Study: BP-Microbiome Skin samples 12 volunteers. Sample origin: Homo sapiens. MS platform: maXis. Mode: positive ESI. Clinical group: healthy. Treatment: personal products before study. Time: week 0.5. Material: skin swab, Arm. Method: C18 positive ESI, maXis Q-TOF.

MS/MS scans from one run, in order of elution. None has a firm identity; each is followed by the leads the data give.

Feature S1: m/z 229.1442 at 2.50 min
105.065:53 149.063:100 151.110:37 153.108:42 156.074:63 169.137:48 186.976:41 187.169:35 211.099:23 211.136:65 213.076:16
Ion formula probably C12H21O4+. This scan alone may not settle the call. Some main peaks are unassigned, so the spectrum may be mixed.

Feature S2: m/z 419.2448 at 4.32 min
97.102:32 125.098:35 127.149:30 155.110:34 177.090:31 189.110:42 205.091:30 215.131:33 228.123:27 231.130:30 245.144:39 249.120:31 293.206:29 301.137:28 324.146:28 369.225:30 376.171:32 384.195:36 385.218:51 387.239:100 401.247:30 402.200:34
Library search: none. No formula scored well. Low-mass fragments fit 127.149 C9H19+, 97.102 C7H13+.

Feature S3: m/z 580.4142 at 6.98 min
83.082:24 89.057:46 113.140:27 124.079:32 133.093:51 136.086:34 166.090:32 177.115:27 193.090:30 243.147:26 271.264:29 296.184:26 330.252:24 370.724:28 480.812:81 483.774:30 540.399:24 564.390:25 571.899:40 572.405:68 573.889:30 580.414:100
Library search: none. No formula scored well.

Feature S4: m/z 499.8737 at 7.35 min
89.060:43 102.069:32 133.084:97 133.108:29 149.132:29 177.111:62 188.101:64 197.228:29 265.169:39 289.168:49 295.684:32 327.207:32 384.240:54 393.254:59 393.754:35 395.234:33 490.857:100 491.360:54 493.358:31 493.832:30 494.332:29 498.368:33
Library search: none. No formula scored well. Low-mass fragments fit 149.132 C11H17+, 89.060 C4H9O2+.

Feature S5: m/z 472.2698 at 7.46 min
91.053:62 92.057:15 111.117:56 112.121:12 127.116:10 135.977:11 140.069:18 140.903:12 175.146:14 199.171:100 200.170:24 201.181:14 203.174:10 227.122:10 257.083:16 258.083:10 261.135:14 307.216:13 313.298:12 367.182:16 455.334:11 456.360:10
Ion formula probably C27H38NO6+.

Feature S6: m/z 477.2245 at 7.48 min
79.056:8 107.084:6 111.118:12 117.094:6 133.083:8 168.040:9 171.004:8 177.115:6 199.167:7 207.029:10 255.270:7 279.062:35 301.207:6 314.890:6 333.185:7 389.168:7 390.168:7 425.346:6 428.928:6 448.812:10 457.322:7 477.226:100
Ion formula probably C27H34NaO6+. This ion alone may not settle the call.

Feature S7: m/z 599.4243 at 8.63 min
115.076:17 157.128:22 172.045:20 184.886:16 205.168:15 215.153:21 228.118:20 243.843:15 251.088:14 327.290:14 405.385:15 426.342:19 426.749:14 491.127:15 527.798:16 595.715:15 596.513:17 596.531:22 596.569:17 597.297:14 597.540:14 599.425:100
Ion formula probably C35H60NaO6+. This ion alone may not settle the call. Some main peaks are unassigned, so the spectrum may be mixed.

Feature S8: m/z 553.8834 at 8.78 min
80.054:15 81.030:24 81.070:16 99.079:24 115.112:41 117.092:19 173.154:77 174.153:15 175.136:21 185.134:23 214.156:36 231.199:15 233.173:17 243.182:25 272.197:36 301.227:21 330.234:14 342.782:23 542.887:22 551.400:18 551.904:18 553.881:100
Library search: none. No formula scored well. Low-mass fragments fit 117.092 C6H13O2+, 81.070 C6H9+.
